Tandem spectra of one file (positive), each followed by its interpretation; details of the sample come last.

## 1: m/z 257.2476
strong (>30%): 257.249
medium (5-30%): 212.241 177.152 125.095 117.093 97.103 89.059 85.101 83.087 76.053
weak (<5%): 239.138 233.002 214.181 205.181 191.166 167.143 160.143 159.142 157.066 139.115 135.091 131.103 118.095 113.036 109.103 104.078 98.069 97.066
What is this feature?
Low-mass fragments fit 89.059 C4H9O2+, 85.101 C6H13+. Often a marker: 89.059 (polyethylene glycol unit); isomers are possible. RT 7.6 min.

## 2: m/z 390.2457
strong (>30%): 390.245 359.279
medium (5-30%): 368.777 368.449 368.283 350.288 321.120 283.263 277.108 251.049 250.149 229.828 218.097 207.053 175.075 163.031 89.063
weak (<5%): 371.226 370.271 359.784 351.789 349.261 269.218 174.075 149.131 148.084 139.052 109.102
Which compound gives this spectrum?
Tentative composition C23H36NO2S+. A better scan would help confirm this. RT 7.5 min.

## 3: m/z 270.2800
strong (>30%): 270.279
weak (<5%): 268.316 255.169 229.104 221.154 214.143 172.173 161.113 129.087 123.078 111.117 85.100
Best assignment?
Ion formula C17H36NO+; adduct and structure open. A better scan would help confirm this. RT 7.7 min.

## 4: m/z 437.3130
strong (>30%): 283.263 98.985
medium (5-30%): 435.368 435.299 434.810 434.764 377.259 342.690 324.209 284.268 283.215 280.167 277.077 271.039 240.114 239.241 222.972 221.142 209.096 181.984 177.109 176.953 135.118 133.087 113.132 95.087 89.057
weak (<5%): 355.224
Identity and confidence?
Tentative composition C28H41N2O2+. A better scan would help confirm this. RT 7.4 min.

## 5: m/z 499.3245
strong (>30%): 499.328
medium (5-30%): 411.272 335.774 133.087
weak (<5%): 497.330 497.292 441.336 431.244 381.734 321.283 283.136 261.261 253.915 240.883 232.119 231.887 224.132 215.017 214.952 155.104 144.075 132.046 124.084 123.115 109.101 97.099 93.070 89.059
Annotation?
Low-mass fragments fit 109.101 C8H13+, 93.070 C7H9+, 89.059 C4H9O2+. Often a marker: 89.059 (polyethylene glycol unit); isomers are possible. RT 7.5 min.

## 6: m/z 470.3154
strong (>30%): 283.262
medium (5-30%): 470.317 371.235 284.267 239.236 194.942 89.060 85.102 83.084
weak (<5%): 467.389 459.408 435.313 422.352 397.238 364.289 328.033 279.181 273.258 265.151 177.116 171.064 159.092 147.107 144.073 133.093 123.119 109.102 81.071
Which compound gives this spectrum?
Low-mass fragments fit 89.060 C4H9O2+, 85.102 C6H13+. RT 7.4 min.

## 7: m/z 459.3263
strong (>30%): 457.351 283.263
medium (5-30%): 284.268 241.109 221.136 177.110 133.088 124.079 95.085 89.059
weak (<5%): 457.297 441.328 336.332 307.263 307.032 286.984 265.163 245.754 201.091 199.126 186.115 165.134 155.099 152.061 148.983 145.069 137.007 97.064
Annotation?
Low-mass fragments fit 95.085 C7H11+, 89.059 C4H9O2+. Often a marker: 89.059 (polyethylene glycol unit); isomers are possible. RT 7.4 min.

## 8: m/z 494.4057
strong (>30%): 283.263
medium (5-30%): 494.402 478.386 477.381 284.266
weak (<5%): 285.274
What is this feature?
Ion formula C26H56NO7+; adduct and structure open. Some main peaks are unassigned, so the spectrum may be mixed. RT 7.6 min.

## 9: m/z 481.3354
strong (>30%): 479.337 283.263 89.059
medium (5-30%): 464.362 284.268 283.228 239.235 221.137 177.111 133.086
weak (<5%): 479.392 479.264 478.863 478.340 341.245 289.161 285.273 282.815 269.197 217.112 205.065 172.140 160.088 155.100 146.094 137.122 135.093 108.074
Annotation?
Low-mass fragments fit 133.086 C6H13O3+, 89.059 C4H9O2+. Often a marker: 133.086 (polyethylene glycol unit), 89.059 (polyethylene glycol unit); isomers are possible. RT 7.4 min.

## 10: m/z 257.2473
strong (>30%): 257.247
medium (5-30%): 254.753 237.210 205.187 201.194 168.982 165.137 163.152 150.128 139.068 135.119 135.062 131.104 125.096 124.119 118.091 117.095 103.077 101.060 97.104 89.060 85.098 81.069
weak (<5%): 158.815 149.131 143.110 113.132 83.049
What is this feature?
Ion formula C16H33O2+; adduct and structure open. RT 7.6 min.

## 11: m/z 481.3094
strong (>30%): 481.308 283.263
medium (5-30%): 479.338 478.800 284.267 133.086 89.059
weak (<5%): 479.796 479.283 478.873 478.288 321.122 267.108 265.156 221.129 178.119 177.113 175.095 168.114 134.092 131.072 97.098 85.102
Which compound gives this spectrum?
Low-mass fragments fit 133.086 C6H13O3+, 89.059 C4H9O2+. Often a marker: 133.086 (polyethylene glycol unit); isomers are possible. RT 7.4 min.

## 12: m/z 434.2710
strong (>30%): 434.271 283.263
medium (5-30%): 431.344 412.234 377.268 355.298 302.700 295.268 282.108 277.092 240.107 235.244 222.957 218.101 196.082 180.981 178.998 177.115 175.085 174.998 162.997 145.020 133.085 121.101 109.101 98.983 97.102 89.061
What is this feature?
Low-mass fragments fit 121.101 C9H13+, 109.101 C8H13+. RT 7.4 min.

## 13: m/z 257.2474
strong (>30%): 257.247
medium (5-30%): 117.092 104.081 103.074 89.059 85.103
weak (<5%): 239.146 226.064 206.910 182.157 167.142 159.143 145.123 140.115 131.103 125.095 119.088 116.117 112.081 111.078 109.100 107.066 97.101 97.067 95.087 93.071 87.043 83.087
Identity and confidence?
C16H33O2+; most likely C16H32O2 as [M+H]+. No structure assigned. RT 7.6 min.

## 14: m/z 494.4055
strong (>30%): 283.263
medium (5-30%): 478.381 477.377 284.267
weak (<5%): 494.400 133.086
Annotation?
Ion formula C26H56NO7+; adduct and structure open. Some main peaks are unassigned, so the spectrum may be mixed. RT 7.6 min.

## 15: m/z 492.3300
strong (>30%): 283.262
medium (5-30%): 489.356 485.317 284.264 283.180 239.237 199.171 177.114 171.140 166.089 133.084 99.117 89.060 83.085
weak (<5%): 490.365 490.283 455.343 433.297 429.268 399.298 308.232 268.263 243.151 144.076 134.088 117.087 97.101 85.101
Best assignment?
Tentative composition C28H46NO6+. A better scan would help confirm this. Estimated probability 0.84. RT 7.4 min.

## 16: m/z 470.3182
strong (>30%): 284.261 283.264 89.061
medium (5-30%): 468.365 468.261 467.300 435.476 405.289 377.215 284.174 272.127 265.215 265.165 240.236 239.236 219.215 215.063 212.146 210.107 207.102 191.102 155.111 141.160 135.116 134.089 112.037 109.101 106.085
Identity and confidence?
Low-mass fragments fit 135.116 C10H15+, 109.101 C8H13+, 106.085 C4H12NO2+. RT 7.4 min.

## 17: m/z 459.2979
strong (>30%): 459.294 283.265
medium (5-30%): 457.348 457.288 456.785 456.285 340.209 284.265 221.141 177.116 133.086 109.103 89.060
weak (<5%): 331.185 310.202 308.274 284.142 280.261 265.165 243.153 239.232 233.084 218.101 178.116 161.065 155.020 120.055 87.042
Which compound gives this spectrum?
Tentative composition C28H40N2NaO2+. Another ion of the same compound would help confirm this. RT 7.4 min.

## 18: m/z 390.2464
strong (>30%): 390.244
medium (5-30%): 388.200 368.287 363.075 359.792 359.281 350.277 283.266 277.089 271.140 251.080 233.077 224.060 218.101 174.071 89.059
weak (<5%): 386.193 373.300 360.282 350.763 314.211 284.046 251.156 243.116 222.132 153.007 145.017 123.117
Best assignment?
Tentative composition C23H36NO2S+. A better scan would help confirm this. RT 7.5 min.

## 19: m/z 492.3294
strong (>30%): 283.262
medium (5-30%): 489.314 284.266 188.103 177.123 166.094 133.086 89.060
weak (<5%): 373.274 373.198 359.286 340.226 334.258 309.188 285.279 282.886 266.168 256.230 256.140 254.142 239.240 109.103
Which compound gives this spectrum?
Tentative composition C28H46NO6+. A better scan would help confirm this. Estimated probability 0.82. RT 7.4 min.

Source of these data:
Source: Homo sapiens
Instrument: maXis impact HD
Extract: 90% ethanol-water
Material: stool (fecal swab)
Method: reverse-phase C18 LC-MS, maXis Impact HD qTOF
Project: American Gut Phase 1 - Metabolomics
